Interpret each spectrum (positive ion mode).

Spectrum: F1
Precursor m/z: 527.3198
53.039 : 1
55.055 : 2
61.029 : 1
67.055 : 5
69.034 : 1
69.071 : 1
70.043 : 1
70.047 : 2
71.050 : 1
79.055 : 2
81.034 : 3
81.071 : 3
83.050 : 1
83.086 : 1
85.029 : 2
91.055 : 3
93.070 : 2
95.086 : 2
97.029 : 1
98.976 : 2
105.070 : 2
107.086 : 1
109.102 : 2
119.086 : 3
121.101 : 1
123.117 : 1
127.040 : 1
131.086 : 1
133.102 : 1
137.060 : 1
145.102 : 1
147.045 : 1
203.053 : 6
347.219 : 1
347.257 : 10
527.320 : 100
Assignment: Losses from the precursor: C6H12O6 to 347.257. Low-mass fragments fit 145.102 C11H13+, 127.040 C6H7O3+, 123.117 C9H15+, 121.101 C9H13+, 119.086 C9H11+, 109.102 C8H13+, 107.086 C8H11+, 105.070 C8H9+, 95.086 C7H11+, 93.070 C7H9+, 85.029 C4H5O2+, 83.086 C6H11+. Formula: undetermined. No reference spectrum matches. Collision energy 27.5.

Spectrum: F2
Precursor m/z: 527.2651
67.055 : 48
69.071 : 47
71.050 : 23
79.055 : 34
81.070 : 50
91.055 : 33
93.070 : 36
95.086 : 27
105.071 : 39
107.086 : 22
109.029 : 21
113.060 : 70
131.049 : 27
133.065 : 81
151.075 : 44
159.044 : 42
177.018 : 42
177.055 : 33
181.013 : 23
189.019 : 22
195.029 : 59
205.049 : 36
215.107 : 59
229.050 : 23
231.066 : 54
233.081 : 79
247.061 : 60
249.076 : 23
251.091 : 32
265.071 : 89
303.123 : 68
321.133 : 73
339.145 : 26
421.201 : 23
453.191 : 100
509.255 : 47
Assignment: Losses from the precursor: H2O to 509.255. Ranked ion formulas (unconfirmed): C30H39O8+, score 0.90. Assuming C30H39O8+: peaks explained: 509.255 C30H37O7+, 453.191 C26H29O7+, 421.201 C26H29O5+, 339.145 C17H23O7+, 321.133 C17H21O6+, 303.123 C17H19O5+, 265.071 C13H13O6+, 251.091 C13H15O5+, 249.076 C13H13O5+, 247.061 C13H11O5+, 233.081 C13H13O4+, 231.066 C13H11O4+, 229.050 C13H9O4+, 215.107 C14H15O2+, 205.049 C11H9O4+, 195.029 C9H7O5+, 181.013 C8H5O5+, 177.055 C10H9O3+, 177.018 C9H5O4+, 159.044 C10H7O2+, 151.075 C9H11O2+, 133.065 C9H9O+, 131.049 C9H7O+, 113.060 C6H9O2+, 109.029 C6H5O2+, 107.086 C8H11+, 105.071 C8H9+, 95.086 C7H11+, 93.070 C7H9+, 91.055 C7H7+, 81.070 C6H9+, 79.055 C6H7+, 71.050 C4H7O+, 69.071 C5H9+, 67.055 C5H7+. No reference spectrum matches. Collision energy 27.5.

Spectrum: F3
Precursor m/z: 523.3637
55.055 : 79 (C4H7+)
57.034 : 13 (C3H5O+)
57.071 : 19 (C4H9+)
67.055 : 95 (C5H7+)
69.071 : 27 (C5H9+)
79.055 : 67 (C6H7+)
81.034 : 17 (C5H5O+)
81.071 : 100 (C6H9+)
83.086 : 50 (C6H11+)
91.055 : 36 (C7H7+)
93.071 : 59 (C7H9+)
95.086 : 62 (C7H11+)
97.102 : 93 (C7H13+)
105.070 : 28 (C8H9+)
107.086 : 59 (C8H11+)
109.102 : 26 (C8H13+)
119.086 : 17 (C9H11+)
121.101 : 27 (C9H13+)
123.117 : 13 (C9H15+)
125.096 : 73 (C8H13O+)
131.086 : 20 (C10H11+)
133.101 : 17 (C10H13+)
135.080 : 13 (C9H11O+)
135.117 : 18 (C10H15+)
147.117 : 13 (C11H15+)
149.133 : 16 (C11H17+)
189.112 : 62 (C9H17O4+)
193.122 : 12 (C12H17O2+)
227.128 : 73 (C12H19O4+)
243.210 : 14 (C18H27+)
245.139 : 79 (C12H21O5+)
261.222 : 59 (C18H29O+)
313.274 : 12 (C19H37O3+)
317.247 : 17
335.258 : 59 (C21H35O3+)
505.342 : 20
Assignment: Ion formula probably C30H51O7+. Collision energy 27.5.

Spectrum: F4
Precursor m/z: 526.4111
55.055 : 16 (C4H7+)
57.034 : 10 (C3H5O+)
67.055 : 100 (C5H7+)
69.071 : 15 (C5H9+)
79.055 : 10 (C6H7+)
81.071 : 45 (C6H9+)
83.086 : 15 (C6H11+)
85.065 : 4
87.045 : 3
89.060 : 51
91.055 : 8 (C7H7+)
93.070 : 13 (C7H9+)
95.086 : 30 (C7H11+)
97.102 : 6 (C7H13+)
105.070 : 6 (C8H9+)
107.086 : 7 (C8H11+)
109.102 : 70 (C8H13+)
111.081 : 5 (C7H11O+)
119.086 : 12 (C9H11+)
121.101 : 6 (C9H13+)
123.117 : 3
133.086 : 37
133.101 : 5 (C10H13+)
155.107 : 4 (C9H15O2+)
173.118 : 22 (C9H17O3+)
177.113 : 13
229.144 : 78 (C12H21O4+)
239.150 : 4
263.237 : 6 (C18H31O+)
283.175 : 3
327.201 : 24
337.274 : 84 (C21H37O3+)
491.374 : 57 (C30H51O5+ (loss of H2O + NH3))
Assignment: Ion formula probably C30H56NO6+. Collision energy 27.5.

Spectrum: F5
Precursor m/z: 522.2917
55.055 : 32 (C4H7+)
56.966 : 27
67.055 : 32 (C5H7+)
69.034 : 47 (C4H5O+)
69.071 : 34 (C5H9+)
71.050 : 22 (C4H7O+)
79.055 : 32 (C6H7+)
81.034 : 37 (C5H5O+)
81.070 : 100 (C6H9+)
85.029 : 72 (C4H5O2+)
87.045 : 18 (C4H7O2+)
91.055 : 38 (C7H7+)
93.070 : 52 (C7H9+)
95.050 : 21 (C6H7O+)
95.086 : 51 (C7H11+)
97.029 : 34 (C5H5O2+)
98.976 : 26
105.018 : 21 (C3H5O4+)
105.070 : 56 (C8H9+)
107.086 : 53 (C8H11+)
109.029 : 29 (C6H5O2+)
109.101 : 48 (C8H13+)
119.086 : 56 (C9H11+)
121.101 : 31 (C9H13+)
123.117 : 21 (C9H15+)
127.039 : 34 (C6H7O3+)
131.049 : 17 (C9H7O+)
133.101 : 47 (C10H13+)
135.117 : 67 (C10H15+)
137.060 : 50 (C8H9O2+)
145.050 : 21 (C6H9O4+)
147.117 : 21 (C11H15+)
149.133 : 21 (C11H17+)
161.133 : 18 (C12H17+)
203.180 : 51 (C15H23+)
221.190 : 45 (C15H25O+)
Assignment: Likely formula C24H40O11 ([M+NH4]+, ion C24H44NO11+). Estimated probability 0.87. Collision energy 27.5.

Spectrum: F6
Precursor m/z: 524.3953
53.040 : 3
55.055 : 13 (C4H7+)
57.034 : 13 (C3H5O+)
57.071 : 4
59.050 : 4 (C3H7O+)
65.039 : 3
67.055 : 100 (C5H7+)
69.071 : 11 (C5H9+)
71.050 : 4
79.055 : 25 (C6H7+)
81.071 : 40 (C6H9+)
83.086 : 9 (C6H11+)
85.065 : 4 (C5H9O+)
91.055 : 17 (C7H7+)
93.071 : 26 (C7H9+)
95.086 : 27 (C7H11+)
105.071 : 7 (C8H9+)
107.086 : 11 (C8H11+)
109.102 : 70 (C8H13+)
117.070 : 3
119.086 : 10 (C9H11+)
121.102 : 11 (C9H13+)
123.117 : 4 (C9H15+)
131.086 : 5 (C10H11+)
133.101 : 5 (C10H13+)
135.117 : 8 (C10H15+)
137.096 : 4
149.133 : 5 (C11H17+)
155.106 : 8 (C9H15O2+)
173.118 : 21 (C9H17O3+)
173.133 : 4
229.144 : 75 (C12H21O4+)
243.210 : 4
261.222 : 13 (C18H29O+)
335.258 : 77 (C21H35O3+)
489.358 : 45 (C30H49O5+ (loss of H2O + NH3))
Assignment: Ion formula probably C30H54NO6+. Collision energy 27.5.

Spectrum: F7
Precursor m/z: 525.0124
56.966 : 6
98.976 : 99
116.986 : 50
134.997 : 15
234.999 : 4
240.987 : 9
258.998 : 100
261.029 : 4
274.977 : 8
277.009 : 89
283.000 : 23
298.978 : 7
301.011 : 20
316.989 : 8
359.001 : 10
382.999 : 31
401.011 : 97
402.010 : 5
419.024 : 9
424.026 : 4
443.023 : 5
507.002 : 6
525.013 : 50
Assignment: Formula: undetermined. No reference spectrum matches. Collision energy 27.5.

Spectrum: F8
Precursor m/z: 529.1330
119.049 : 15 (C8H7O+)
121.029 : 48 (C7H5O2+)
203.034 : 26 (C11H7O4+)
295.060 : 100 (C17H11O5+)
307.060 : 55 (C18H11O5+)
309.075 : 22
321.076 : 58 (C19H13O5+)
325.071 : 37 (C18H13O6+)
333.076 : 28 (C20H13O5+)
335.091 : 22 (C20H15O5+)
337.071 : 21 (C19H13O6+)
347.091 : 21 (C21H15O5+)
349.071 : 75 (C20H13O6+)
351.087 : 13 (C20H15O6+)
361.070 : 37 (C21H13O6+)
363.086 : 13 (C21H15O6+)
373.070 : 12
375.086 : 18 (C22H15O6+)
379.081 : 68 (C21H15O7+)
391.081 : 37 (C22H15O7+)
397.092 : 72 (C21H17O8+)
403.081 : 23 (C23H15O7+)
409.092 : 19 (C22H17O8+)
421.092 : 17 (C23H17O8+)
427.095 : 13
433.092 : 17 (C24H17O8+ (loss of C2H8O4))
439.103 : 18 (C23H19O9+ (loss of C3H6O3))
445.092 : 31 (C25H17O8+ (loss of CH8O4))
451.103 : 23 (C24H19O9+ (loss of C2H6O3))
457.092 : 15 (C26H17O8+ (loss of H8O4))
463.102 : 17 (C25H19O9+ (loss of CH6O3))
475.103 : 28 (C26H19O9+ (loss of 3 H2O))
481.113 : 30 (C25H21O10+ (loss of CH4O2))
493.113 : 54 (C26H21O10+ (loss of 2 H2O))
511.124 : 79 (C26H23O11+ (loss of H2O))
529.134 : 69 (C26H25O12+ precursor)
Assignment: Likely formula C26H24O12 ([M+H]+, ion C26H25O12+). Estimated probability 0.77. Collision energy 27.5.
Chance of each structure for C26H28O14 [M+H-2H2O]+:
  Schaftoside, O=c1cc(-c2ccc(O)cc2)oc2c(C3OCC(O)C(O)C3O)c(O)c(C3OC(CO)C(O)C(O)C3O)c(O)c12, p=10%
  Isoschaftoside, O=c1cc(-c2ccc(O)cc2)oc2c(C3OC(CO)C(O)C(O)C3O)c(O)c(C3OCC(O)C(O)C3O)c(O)c12, p=7%
  other, p=83%

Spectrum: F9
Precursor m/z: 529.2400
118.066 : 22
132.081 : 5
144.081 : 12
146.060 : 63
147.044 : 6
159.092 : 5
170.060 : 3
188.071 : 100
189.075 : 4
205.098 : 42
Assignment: Low-mass fragments fit 159.092 C10H11N2+, 144.081 C10H10N+, 132.081 C9H10N+, 118.066 C8H8N+. Formula: undetermined. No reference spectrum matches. Collision energy 27.5.

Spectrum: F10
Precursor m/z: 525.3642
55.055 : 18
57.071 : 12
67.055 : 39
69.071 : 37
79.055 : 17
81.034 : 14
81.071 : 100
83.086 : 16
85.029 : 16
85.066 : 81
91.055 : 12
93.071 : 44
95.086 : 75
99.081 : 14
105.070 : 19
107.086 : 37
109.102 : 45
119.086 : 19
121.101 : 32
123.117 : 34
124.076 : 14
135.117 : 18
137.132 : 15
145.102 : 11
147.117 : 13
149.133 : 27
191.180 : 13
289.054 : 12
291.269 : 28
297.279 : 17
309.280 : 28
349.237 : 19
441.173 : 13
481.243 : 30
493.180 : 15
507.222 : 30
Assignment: Low-mass fragments fit 149.133 C11H17+, 147.117 C11H15+, 145.102 C11H13+, 137.132 C10H17+, 135.117 C10H15+, 124.076 C7H10NO+, 123.117 C9H15+, 121.101 C9H13+, 119.086 C9H11+, 109.102 C8H13+, 107.086 C8H11+, 105.070 C8H9+, 99.081 C6H11O+, 85.029 C4H5O2+. Formula: undetermined. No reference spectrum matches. Collision energy 27.5.

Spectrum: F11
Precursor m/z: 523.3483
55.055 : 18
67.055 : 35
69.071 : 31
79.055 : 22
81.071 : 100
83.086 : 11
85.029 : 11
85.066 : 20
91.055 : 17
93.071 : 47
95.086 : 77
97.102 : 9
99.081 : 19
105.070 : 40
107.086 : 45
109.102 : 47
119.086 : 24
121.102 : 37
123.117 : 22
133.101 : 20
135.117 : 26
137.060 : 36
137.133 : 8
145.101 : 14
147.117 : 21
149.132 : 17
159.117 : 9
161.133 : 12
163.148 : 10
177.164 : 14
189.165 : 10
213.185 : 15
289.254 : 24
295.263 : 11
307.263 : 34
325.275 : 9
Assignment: Low-mass fragments fit 163.148 C12H19+, 161.133 C12H17+, 159.117 C12H15+, 149.132 C11H17+, 147.117 C11H15+, 145.101 C11H13+, 137.133 C10H17+, 137.060 C8H9O2+, 135.117 C10H15+, 133.101 C10H13+, 123.117 C9H15+, 121.102 C9H13+, 119.086 C9H11+, 109.102 C8H13+, 107.086 C8H11+, 105.070 C8H9+, 99.081 C6H11O+, 97.102 C7H13+, 95.086 C7H11+, 93.071 C7H9+, 91.055 C7H7+, 83.086 C6H11+, 79.055 C6H7+. Possible markers: 91.055 (benzyl or tropylium). Formula: undetermined. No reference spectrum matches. Collision energy 27.5.

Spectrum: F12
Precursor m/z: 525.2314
55.055 : 2 (C4H7+)
56.966 : 1
57.034 : 1
67.055 : 4 (C5H7+)
69.034 : 3 (C4H5O+)
69.071 : 1 (C5H9+)
79.055 : 2 (C6H7+)
81.034 : 3 (C5H5O+)
81.071 : 5 (C6H9+)
85.029 : 3 (C4H5O2+)
85.065 : 5 (C5H9O+)
91.055 : 3 (C7H7+)
93.070 : 3 (C7H9+)
95.086 : 2 (C7H11+)
97.029 : 2 (C5H5O2+)
99.081 : 4 (C6H11O+)
105.070 : 3 (C8H9+)
107.086 : 2 (C8H11+)
109.029 : 2 (C6H5O2+)
109.065 : 2 (C7H9O+)
109.102 : 2 (C8H13+)
119.086 : 3 (C9H11+)
121.102 : 3 (C9H13+)
127.039 : 2 (C6H7O3+)
133.101 : 3 (C10H13+)
145.102 : 2 (C11H13+)
147.117 : 3 (C11H15+)
259.206 : 4 (C18H27O+)
277.179 : 4 (C15H26NaO3+)
305.173 : 2 (C16H26NaO4+)
421.221 : 4 (C21H34NaO7+)
439.230 : 12 (C21H36NaO8+ (loss of C3H2O3))
463.231 : 6 (C23H36NaO8+ (loss of CH2O3))
481.242 : 34 (C23H38NaO9+ (loss of CO2))
507.221 : 15 (C24H36NaO10+ (loss of H2O))
525.232 : 100 (C24H38NaO11+ precursor)
Assignment: Ion formula probably C24H38NaO11+. Estimated probability 0.60. Collision energy 27.5.

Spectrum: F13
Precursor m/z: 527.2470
81.071 : 2 (C6H9+)
93.070 : 1
245.064 : 4 (C8H14NaO7+)
261.187 : 2
279.194 : 4 (C15H28NaO3+)
289.053 : 6 (C9H14NaO9+)
423.232 : 1
441.246 : 8 (C21H38NaO8+ (loss of C3H2O3))
465.247 : 1
483.257 : 40 (C23H40NaO9+ (loss of CO2))
484.258 : 1
527.247 : 100 (C24H40NaO11+ precursor)
Assignment: Likely formula C24H40O11 ([M+Na]+, ion C24H40NaO11+). Estimated probability 0.74. Collision energy 27.5.

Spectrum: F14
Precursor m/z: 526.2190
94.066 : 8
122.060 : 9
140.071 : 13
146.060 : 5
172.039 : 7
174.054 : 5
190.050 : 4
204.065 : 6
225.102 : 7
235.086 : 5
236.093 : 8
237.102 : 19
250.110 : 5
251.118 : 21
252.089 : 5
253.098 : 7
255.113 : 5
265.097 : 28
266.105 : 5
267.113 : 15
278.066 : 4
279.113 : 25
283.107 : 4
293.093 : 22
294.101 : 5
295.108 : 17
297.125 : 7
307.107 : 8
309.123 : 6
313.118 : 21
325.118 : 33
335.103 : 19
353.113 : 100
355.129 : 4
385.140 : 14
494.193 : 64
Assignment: Losses from the precursor: CH4O to 494.193. Low-mass fragments fit 140.071 C7H10NO2+, 122.060 C7H8NO+. Ranked ion formulas (unconfirmed): C27H32N3O8+, score 0.43. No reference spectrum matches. Collision energy 27.5.

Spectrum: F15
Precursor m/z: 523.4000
55.055 : 14 (C4H7+)
57.034 : 20 (C3H5O+)
57.071 : 52 (C4H9+)
67.055 : 31 (C5H7+)
69.071 : 15 (C5H9+)
71.086 : 33 (C5H11+)
79.055 : 15 (C6H7+)
81.034 : 98 (C5H5O+)
81.071 : 33 (C6H9+)
83.050 : 6 (C5H7O+)
83.086 : 30 (C6H11+)
85.029 : 8 (C4H5O2+)
85.102 : 19 (C6H13+)
91.055 : 22 (C7H7+)
93.070 : 12 (C7H9+)
95.050 : 29 (C6H7O+)
95.086 : 36 (C7H11+)
97.102 : 8 (C7H13+)
105.070 : 16 (C8H9+)
109.102 : 13 (C8H13+)
111.081 : 8 (C7H11O+)
119.086 : 15 (C9H11+)
121.102 : 6 (C9H13+)
123.117 : 6 (C9H15+)
129.070 : 8 (C10H9+)
131.086 : 11 (C10H11+)
147.117 : 9 (C11H15+)
157.101 : 14 (C12H13+)
175.112 : 13 (C12H15O+)
193.123 : 63 (C12H17O2+)
211.133 : 23 (C12H19O3+)
239.238 : 9 (C16H31O+)
267.159 : 100 (C15H23O4+)
313.274 : 94 (C19H37O3+)
505.390 : 49 (C31H53O5+ (loss of H2O))
523.400 : 54 (C31H55O6+ precursor)
Assignment: Likely formula C31H54O6 ([M+H]+, ion C31H55O6+). Estimated probability 0.82. Collision energy 27.5.

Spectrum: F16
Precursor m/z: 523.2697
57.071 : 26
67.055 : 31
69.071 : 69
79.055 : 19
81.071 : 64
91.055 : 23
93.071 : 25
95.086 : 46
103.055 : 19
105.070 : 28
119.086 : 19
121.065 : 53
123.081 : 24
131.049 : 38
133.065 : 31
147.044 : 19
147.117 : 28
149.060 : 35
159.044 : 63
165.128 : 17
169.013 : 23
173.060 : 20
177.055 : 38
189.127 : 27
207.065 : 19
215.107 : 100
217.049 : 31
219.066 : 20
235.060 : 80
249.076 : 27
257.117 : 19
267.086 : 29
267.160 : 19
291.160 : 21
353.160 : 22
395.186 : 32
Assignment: Low-mass fragments fit 165.128 C11H17O+, 147.117 C11H15+, 123.081 C8H11O+, 121.065 C8H9O+, 119.086 C9H11+, 105.070 C8H9+, 95.086 C7H11+, 91.055 C7H7+. Possible markers: 91.055 (benzyl or tropylium). Formula: undetermined. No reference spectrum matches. Collision energy 27.5.

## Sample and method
Organism listed for the study: Rhynchosia volubilis
Mass spectrometer: Q Exactive
Title: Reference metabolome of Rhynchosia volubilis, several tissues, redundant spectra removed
